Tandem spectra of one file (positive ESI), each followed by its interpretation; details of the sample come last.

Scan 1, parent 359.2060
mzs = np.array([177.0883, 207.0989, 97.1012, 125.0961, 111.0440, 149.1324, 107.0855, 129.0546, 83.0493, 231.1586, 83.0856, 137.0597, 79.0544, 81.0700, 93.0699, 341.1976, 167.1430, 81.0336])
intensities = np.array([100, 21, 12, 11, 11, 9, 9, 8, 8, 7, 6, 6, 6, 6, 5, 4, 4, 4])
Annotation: Tentative composition C18H31O7+. This ion alone may not settle the call. Some main peaks are unassigned, so the spectrum may be mixed. Eluted at 3.9 min.

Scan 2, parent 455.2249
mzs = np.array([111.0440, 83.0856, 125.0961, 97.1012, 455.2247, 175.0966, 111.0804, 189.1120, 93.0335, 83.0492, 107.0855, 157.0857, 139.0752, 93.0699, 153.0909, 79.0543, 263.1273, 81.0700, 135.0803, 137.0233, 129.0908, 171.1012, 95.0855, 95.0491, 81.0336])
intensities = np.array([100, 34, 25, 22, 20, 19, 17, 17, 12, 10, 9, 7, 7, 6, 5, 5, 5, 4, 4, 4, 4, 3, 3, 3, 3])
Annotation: Tentative composition C21H36NaO9+. The call may need more than this one scan. Eluted at 3.9 min.
Assigned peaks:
455.2247 C21H36NaO9+ precursor
189.1120 C9H17O4+
175.0966 C8H15O4+
157.0857 C8H13O3+
153.0909 C9H13O2+
139.0752 C8H11O2+
111.0804 C7H11O+
111.0440 C6H7O2+
107.0855 C8H11+
97.1012 C7H13+
93.0699 C7H9+
93.0335 C6H5O+
83.0856 C6H11+
83.0492 C5H7O+
81.0700 C6H9+
79.0543 C6H7+

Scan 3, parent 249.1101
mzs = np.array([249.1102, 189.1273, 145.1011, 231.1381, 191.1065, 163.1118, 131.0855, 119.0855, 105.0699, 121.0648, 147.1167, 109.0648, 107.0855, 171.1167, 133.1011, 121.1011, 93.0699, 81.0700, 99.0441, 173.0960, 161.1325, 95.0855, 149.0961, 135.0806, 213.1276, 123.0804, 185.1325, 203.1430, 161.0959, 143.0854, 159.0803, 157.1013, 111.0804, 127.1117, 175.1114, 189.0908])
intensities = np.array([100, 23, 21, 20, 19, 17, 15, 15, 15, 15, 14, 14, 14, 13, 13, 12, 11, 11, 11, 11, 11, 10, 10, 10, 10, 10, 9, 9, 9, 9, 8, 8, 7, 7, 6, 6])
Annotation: Likely formula C12H18O4 ([M+Na]+, ion C12H18NaO4+). This ion alone may not settle the call. Eluted at 3.7 min.
Assigned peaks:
249.1102 C12H18NaO4+ precursor
191.1065 C12H15O2+ (H3NaO2 lost)
189.0908 C12H13O2+ (H5NaO2 lost)
175.1114 C12H15O+ (H3NaO3 lost)
173.0960 C12H13O+ (H5NaO3 lost)
163.1118 C11H15O+ (CH3NaO3 lost)
161.0959 C11H13O+ (CH5NaO3 lost)
159.0803 C11H11O+ (CH7NaO3 lost)
157.1013 C12H13+ (H5NaO4 lost)
149.0961 C10H13O+ (C2H5NaO3 lost)
147.1167 C11H15+ (CH3NaO4 lost)
145.1011 C11H13+ (CH5NaO4 lost)
143.0854 C11H11+ (CH7NaO4 lost)
133.1011 C10H13+ (C2H5NaO4 lost)
131.0855 C10H11+ (C2H7NaO4 lost)
127.1117 C8H15O+ (C4H3NaO3 lost)
121.0648 C8H9O+ (C4H9NaO3 lost)
119.0855 C9H11+ (C3H7NaO4 lost)
111.0804 C7H11O+ (C5H7NaO3 lost)
109.0648 C7H9O+ (C5H9NaO3 lost)
107.0855 C8H11+ (C4H7NaO4 lost)
105.0699 C8H9+ (C4H9NaO4 lost)
99.0441 C5H7O2+ (C7H11NaO2 lost)
95.0855 C7H11+ (C5H7NaO4 lost)
93.0699 C7H9+ (C5H9NaO4 lost)
81.0700 C6H9+ (C6H9NaO4 lost)

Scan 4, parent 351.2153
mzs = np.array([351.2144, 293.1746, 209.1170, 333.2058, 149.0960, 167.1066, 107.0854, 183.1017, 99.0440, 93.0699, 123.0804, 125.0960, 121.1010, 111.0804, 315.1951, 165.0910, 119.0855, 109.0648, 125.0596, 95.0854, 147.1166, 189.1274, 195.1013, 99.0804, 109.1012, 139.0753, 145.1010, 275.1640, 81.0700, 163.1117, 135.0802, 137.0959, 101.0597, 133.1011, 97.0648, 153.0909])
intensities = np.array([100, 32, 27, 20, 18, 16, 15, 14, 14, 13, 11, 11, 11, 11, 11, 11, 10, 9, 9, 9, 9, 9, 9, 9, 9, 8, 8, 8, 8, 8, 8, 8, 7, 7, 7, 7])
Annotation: Mass differences fit H2O to 333.2058, 2 H2O to 315.1951. Small ions: 165.0910 C10H13O2+, 163.1117 C11H15O+, 149.0960 C10H13O+, 147.1166 C11H15+, 145.1010 C11H13+, 137.0959 C9H13O+, 133.1011 C10H13+, 125.0596 C7H9O2+, 119.0855 C9H11+, 111.0804 C7H11O+, 109.1012 C8H13+, 109.0648 C7H9O+, 107.0854 C8H11+, 101.0597 C5H9O2+, 99.0804 C6H11O+, 99.0440 C5H7O2+, 97.0648 C6H9O+, 95.0854 C7H11+, 93.0699 C7H9+, 81.0700 C6H9+. No formula scored well. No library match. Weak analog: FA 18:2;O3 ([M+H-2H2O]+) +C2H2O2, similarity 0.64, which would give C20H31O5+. Eluted at 3.9 min.

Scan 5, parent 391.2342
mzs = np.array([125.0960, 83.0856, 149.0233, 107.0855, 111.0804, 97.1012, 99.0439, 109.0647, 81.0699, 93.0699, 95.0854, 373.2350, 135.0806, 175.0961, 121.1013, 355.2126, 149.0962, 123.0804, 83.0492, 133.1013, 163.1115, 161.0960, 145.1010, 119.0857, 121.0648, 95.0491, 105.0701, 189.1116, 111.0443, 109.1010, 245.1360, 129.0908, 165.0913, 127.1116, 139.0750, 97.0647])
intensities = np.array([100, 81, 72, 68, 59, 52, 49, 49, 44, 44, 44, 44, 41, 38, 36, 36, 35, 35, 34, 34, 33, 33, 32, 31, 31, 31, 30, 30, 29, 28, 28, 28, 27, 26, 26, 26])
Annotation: Tentative composition C19H35O8+. Eluted at 3.9 min.
Assigned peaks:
355.2126 C19H31O6+ (2 H2O lost)
189.1116 C9H17O4+
175.0961 C8H15O4+
165.0913 C10H13O2+
163.1115 C11H15O+
161.0960 C11H13O+
149.0962 C10H13O+
149.0233 C8H5O3+
145.1010 C11H13+
139.0750 C8H11O2+
133.1013 C10H13+
129.0908 C7H13O2+
127.1116 C8H15O+
121.0648 C8H9O+
119.0857 C9H11+
111.0804 C7H11O+
111.0443 C6H7O2+
109.1010 C8H13+
109.0647 C7H9O+
107.0855 C8H11+
105.0701 C8H9+
99.0439 C5H7O2+
97.1012 C7H13+
97.0647 C6H9O+
95.0854 C7H11+
95.0491 C6H7O+
93.0699 C7H9+
83.0856 C6H11+
83.0492 C5H7O+
81.0699 C6H9+

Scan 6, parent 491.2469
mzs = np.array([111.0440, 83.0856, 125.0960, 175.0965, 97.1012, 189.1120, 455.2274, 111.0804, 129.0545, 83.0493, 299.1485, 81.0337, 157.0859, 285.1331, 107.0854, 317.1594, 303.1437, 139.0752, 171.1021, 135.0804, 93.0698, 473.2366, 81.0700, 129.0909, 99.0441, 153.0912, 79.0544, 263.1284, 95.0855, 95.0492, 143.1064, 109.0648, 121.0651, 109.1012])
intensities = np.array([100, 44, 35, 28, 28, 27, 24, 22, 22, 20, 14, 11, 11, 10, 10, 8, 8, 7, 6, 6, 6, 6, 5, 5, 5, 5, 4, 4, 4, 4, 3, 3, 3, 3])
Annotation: Likely formula C23H38O11 ([M+H]+, ion C23H39O11+). Eluted at 3.9 min.
Assigned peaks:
473.2366 C23H37O10+ (H2O lost)
455.2274 C23H35O9+ (2 H2O lost)
317.1594 C15H25O7+ (C8H14O4 lost)
303.1437 C14H23O7+ (C9H16O4 lost)
299.1485 C15H23O6+ (C8H16O5 lost)
285.1331 C14H21O6+
189.1120 C9H17O4+
175.0965 C8H15O4+
171.1021 C9H15O3+
157.0859 C8H13O3+
153.0912 C9H13O2+
139.0752 C8H11O2+
129.0909 C7H13O2+
129.0545 C6H9O3+
111.0804 C7H11O+
111.0440 C6H7O2+
107.0854 C8H11+
99.0441 C5H7O2+
97.1012 C7H13+
93.0698 C7H9+
83.0856 C6H11+
83.0493 C5H7O+
81.0700 C6H9+
81.0337 C5H5O+

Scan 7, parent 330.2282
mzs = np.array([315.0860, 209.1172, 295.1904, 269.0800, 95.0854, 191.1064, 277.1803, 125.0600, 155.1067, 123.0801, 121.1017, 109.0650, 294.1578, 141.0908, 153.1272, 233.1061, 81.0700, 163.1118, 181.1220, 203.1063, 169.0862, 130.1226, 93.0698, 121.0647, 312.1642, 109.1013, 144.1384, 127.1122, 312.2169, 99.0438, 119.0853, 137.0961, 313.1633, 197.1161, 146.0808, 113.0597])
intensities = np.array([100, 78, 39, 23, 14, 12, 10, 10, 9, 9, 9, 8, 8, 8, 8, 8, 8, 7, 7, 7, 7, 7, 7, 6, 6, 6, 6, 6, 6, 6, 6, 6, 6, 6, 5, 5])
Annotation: Likely formula C17H28O5 ([M+NH4]+, ion C17H32NO5+). Some main peaks are unassigned, so the spectrum may be mixed. Eluted at 3.8 min.

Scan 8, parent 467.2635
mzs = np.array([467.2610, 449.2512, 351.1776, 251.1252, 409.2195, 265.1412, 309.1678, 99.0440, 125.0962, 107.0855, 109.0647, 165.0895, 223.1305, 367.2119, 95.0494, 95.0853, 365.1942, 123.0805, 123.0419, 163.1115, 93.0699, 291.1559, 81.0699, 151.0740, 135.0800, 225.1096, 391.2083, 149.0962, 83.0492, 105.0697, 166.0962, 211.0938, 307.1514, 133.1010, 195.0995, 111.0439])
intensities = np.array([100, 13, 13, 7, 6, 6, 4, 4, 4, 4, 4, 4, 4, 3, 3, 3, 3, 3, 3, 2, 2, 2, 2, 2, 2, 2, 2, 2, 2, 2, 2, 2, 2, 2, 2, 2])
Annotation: Tentative composition C23H40NaO8+. A better scan would help confirm this. Eluted at 3.7 min.
Assigned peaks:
467.2610 C23H40NaO8+ precursor
449.2512 C23H38NaO7+ (H2O lost)
409.2195 C20H34NaO7+ (C3H6O lost)
391.2083 C20H32NaO6+ (C3H8O2 lost)
367.2119 C20H31O6+ (C3H9NaO2 lost)
365.1942 C18H30NaO6+ (C5H10O2 lost)
351.1776 C17H28NaO6+ (C6H12O2 lost)
309.1678 C15H26NaO5+ (C8H14O3 lost)
307.1514 C15H24NaO5+ (C8H16O3 lost)
291.1559 C15H24NaO4+ (C8H16O4 lost)
265.1412 C13H22NaO4+
251.1252 C12H20NaO4+
225.1096 C10H18NaO4+
223.1305 C11H20NaO3+
211.0938 C9H16NaO4+
195.0995 C9H16NaO3+
165.0895 C8H14NaO2+
163.1115 C11H15O+
149.0962 C10H13O+
133.1010 C10H13+
123.0419 C5H8NaO2+
111.0439 C6H7O2+
109.0647 C7H9O+
107.0855 C8H11+
105.0697 C8H9+
99.0440 C5H7O2+
95.0853 C7H11+
95.0494 C6H7O+
93.0699 C7H9+
83.0492 C5H7O+
81.0699 C6H9+

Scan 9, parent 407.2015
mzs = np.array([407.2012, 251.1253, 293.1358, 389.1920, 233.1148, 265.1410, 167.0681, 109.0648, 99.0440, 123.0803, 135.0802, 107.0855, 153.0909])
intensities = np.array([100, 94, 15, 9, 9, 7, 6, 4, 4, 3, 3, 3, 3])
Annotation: No formula scored well. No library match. Eluted at 3.7 min.

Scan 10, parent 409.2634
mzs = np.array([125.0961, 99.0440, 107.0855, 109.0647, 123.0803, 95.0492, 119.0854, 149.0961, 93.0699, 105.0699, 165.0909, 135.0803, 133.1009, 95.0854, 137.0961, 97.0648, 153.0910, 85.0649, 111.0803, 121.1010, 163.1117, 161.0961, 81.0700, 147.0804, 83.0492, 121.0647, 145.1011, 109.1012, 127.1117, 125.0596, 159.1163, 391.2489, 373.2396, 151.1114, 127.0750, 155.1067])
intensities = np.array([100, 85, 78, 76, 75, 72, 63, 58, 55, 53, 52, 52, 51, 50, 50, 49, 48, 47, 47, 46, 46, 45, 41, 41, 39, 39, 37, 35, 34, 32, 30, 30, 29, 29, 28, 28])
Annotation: Small ions: 163.1117 C11H15O+, 159.1163 C12H15+, 155.1067 C9H15O2+, 153.0910 C9H13O2+, 151.1114 C10H15O+, 149.0961 C10H13O+, 145.1011 C11H13+, 137.0961 C9H13O+, 133.1009 C10H13+, 127.1117 C8H15O+, 127.0750 C7H11O2+, 125.0596 C7H9O2+, 121.0647 C8H9O+, 119.0854 C9H11+, 111.0803 C7H11O+, 109.1012 C8H13+, 109.0647 C7H9O+, 107.0855 C8H11+, 105.0699 C8H9+, 99.0440 C5H7O2+, 97.0648 C6H9O+, 95.0854 C7H11+, 95.0492 C6H7O+, 93.0699 C7H9+, 85.0649 C5H9O+, 83.0492 C5H7O+, 81.0700 C6H9+. No formula scored well. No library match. Eluted at 3.9 min.

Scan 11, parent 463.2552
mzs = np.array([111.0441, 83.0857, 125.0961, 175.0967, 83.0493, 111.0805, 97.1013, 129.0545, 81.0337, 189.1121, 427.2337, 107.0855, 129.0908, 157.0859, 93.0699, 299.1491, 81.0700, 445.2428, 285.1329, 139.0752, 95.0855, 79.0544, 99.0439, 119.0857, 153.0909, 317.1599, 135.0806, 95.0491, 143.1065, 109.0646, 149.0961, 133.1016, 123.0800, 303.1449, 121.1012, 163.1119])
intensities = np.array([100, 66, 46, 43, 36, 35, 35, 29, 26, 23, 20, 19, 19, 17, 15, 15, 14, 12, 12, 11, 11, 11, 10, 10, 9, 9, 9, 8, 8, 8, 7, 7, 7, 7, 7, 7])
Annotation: Tentative composition C22H39O10+. Eluted at 3.8 min.
Assigned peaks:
445.2428 C22H37O9+ (H2O lost)
427.2337 C22H35O8+ (2 H2O lost)
317.1599 C15H25O7+ (C7H14O3 lost)
299.1491 C15H23O6+ (C7H16O4 lost)
285.1329 C14H21O6+ (C8H18O4 lost)
189.1121 C9H17O4+
175.0967 C8H15O4+
163.1119 C11H15O+
157.0859 C8H13O3+
153.0909 C9H13O2+
149.0961 C10H13O+
143.1065 C8H15O2+
139.0752 C8H11O2+
133.1016 C10H13+
129.0908 C7H13O2+
129.0545 C6H9O3+
119.0857 C9H11+
111.0805 C7H11O+
111.0441 C6H7O2+
109.0646 C7H9O+
107.0855 C8H11+
99.0439 C5H7O2+
97.1013 C7H13+
95.0855 C7H11+
95.0491 C6H7O+
93.0699 C7H9+
83.0857 C6H11+
83.0493 C5H7O+
81.0700 C6H9+
81.0337 C5H5O+
79.0544 C6H7+

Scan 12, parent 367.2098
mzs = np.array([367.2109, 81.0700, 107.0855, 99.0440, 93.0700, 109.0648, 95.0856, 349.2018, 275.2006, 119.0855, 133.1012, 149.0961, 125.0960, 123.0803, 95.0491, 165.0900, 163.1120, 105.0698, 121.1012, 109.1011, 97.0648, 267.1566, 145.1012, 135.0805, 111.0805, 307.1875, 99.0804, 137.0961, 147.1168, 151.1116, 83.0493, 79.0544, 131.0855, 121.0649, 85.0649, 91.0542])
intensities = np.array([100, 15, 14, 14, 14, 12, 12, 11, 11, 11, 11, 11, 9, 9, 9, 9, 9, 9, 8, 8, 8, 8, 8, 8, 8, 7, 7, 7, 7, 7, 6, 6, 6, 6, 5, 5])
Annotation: Tentative composition C18H32NaO6+. A better scan would help confirm this. Eluted at 3.8 min.
Assigned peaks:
367.2109 C18H32NaO6+ precursor
307.1875 C16H28NaO4+ (C2H4O2 lost)
275.2006 C18H27O2+ (H5NaO4 lost)
267.1566 C13H24NaO4+ (C5H8O2 lost)
163.1120 C11H15O+
151.1116 C10H15O+
149.0961 C10H13O+
147.1168 C11H15+
145.1012 C11H13+
137.0961 C9H13O+
133.1012 C10H13+
131.0855 C10H11+
121.0649 C8H9O+
119.0855 C9H11+
111.0805 C7H11O+
109.1011 C8H13+
109.0648 C7H9O+
107.0855 C8H11+
105.0698 C8H9+
99.0804 C6H11O+
99.0440 C5H7O2+
97.0648 C6H9O+
95.0856 C7H11+
95.0491 C6H7O+
93.0700 C7H9+
91.0542 C7H7+
85.0649 C5H9O+
83.0493 C5H7O+
81.0700 C6H9+
79.0544 C6H7+

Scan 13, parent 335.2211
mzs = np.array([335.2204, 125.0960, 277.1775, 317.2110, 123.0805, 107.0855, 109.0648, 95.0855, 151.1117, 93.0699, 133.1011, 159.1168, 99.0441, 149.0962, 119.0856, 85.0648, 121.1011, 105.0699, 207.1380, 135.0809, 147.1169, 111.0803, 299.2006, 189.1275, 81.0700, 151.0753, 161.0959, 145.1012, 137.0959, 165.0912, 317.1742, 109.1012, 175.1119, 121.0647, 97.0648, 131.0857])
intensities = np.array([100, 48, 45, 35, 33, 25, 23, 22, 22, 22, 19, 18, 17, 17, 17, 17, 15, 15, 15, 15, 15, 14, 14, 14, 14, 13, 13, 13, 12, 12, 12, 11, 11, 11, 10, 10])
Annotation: Tentative composition C20H31O4+. A better scan would help confirm this. Eluted at 3.9 min.
Assigned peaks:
335.2204 C20H31O4+ precursor
317.2110 C20H29O3+ (H2O lost)
299.2006 C20H27O2+ (2 H2O lost)
207.1380 C13H19O2+ (C7H12O2 lost)
189.1275 C13H17O+ (C7H14O3 lost)
175.1119 C12H15O+ (C8H16O3 lost)
165.0912 C10H13O2+ (C10H18O2 lost)
161.0959 C11H13O+ (C9H18O3 lost)
159.1168 C12H15+ (C8H16O4 lost)
151.1117 C10H15O+ (C10H16O3 lost)
151.0753 C9H11O2+ (C11H20O2 lost)
149.0962 C10H13O+ (C10H18O3 lost)
147.1169 C11H15+ (C9H16O4 lost)
145.1012 C11H13+ (C9H18O4 lost)
137.0959 C9H13O+ (C11H18O3 lost)
133.1011 C10H13+
131.0857 C10H11+
121.0647 C8H9O+
119.0856 C9H11+
111.0803 C7H11O+
109.1012 C8H13+
109.0648 C7H9O+
107.0855 C8H11+
105.0699 C8H9+
99.0441 C5H7O2+
97.0648 C6H9O+
95.0855 C7H11+
93.0699 C7H9+
85.0648 C5H9O+
81.0700 C6H9+

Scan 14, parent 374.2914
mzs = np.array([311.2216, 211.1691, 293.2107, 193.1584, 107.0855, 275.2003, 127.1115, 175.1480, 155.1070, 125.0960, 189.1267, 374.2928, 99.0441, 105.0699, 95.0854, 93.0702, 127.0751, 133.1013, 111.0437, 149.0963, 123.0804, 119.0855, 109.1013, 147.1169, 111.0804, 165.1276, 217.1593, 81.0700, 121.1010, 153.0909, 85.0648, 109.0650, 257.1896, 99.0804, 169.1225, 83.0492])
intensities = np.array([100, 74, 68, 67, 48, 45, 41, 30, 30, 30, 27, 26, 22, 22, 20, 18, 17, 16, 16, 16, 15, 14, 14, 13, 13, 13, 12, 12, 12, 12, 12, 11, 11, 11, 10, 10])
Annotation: Small ions: 169.1225 C10H17O2+, 165.1276 C11H17O+, 155.1070 C9H15O2+, 149.0963 C10H13O+, 147.1169 C11H15+, 133.1013 C10H13+, 127.1115 C8H15O+, 127.0751 C7H11O2+, 119.0855 C9H11+, 111.0804 C7H11O+, 111.0437 C6H7O2+, 109.1013 C8H13+, 109.0650 C7H9O+, 107.0855 C8H11+, 105.0699 C8H9+, 99.0804 C6H11O+, 99.0441 C5H7O2+, 95.0854 C7H11+, 93.0702 C7H9+, 85.0648 C5H9O+, 83.0492 C5H7O+, 81.0700 C6H9+. Tentative formulas, best first: C20H40NO5+, score 0.44. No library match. Eluted at 3.8 min.

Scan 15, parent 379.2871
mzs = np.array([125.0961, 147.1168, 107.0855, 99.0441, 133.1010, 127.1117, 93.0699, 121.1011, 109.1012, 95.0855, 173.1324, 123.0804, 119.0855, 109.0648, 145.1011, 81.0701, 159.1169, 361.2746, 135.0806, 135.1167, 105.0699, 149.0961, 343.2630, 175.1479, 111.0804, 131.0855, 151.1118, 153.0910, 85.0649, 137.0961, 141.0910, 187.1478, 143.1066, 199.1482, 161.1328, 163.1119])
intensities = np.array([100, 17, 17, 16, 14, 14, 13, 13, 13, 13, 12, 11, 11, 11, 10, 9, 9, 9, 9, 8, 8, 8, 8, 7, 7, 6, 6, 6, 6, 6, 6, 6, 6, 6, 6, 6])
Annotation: Tentative formulas, best first: C20H43O4S+, score 0.86. The first would be C20H42O4S as [M+H]+. If C20H43O4S+: peaks explained: 187.1478 C14H19+, 175.1479 C13H19+, 173.1324 C13H17+, 163.1119 C11H15O+, 161.1328 C12H17+, 159.1169 C12H15+, 153.0910 C9H13O2+, 151.1118 C10H15O+, 149.0961 C10H13O+, 147.1168 C11H15+, 145.1011 C11H13+, 143.1066 C8H15O2+, 141.0910 C8H13O2+, 137.0961 C9H13O+, 135.1167 C10H15+, 133.1010 C10H13+, 131.0855 C10H11+, 127.1117 C8H15O+, 119.0855 C9H11+, 111.0804 C7H11O+, 109.1012 C8H13+, 109.0648 C7H9O+, 107.0855 C8H11+, 105.0699 C8H9+, 99.0441 C5H7O2+, 95.0855 C7H11+, 93.0699 C7H9+, 85.0649 C5H9O+, 81.0701 C6H9+. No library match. Eluted at 3.8 min.

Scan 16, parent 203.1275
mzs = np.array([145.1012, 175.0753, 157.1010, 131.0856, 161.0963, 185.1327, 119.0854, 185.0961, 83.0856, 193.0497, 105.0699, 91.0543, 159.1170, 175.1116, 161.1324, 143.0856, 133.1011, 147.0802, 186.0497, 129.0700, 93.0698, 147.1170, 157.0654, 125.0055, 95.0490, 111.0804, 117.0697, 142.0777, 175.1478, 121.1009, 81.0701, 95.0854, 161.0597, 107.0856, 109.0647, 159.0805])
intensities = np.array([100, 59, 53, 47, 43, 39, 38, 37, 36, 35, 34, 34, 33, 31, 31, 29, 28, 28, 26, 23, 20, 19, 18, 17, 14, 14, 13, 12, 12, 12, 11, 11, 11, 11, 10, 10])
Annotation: Tentative composition C10H19O4+. A better scan would help confirm this. Eluted at 3.9 min.

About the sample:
Source given for the study: Homo sapiens
Instrument: Q Exactive
Material: surface swab
Setting: house
Extract: ethanol
Project: Homechem LCMS data
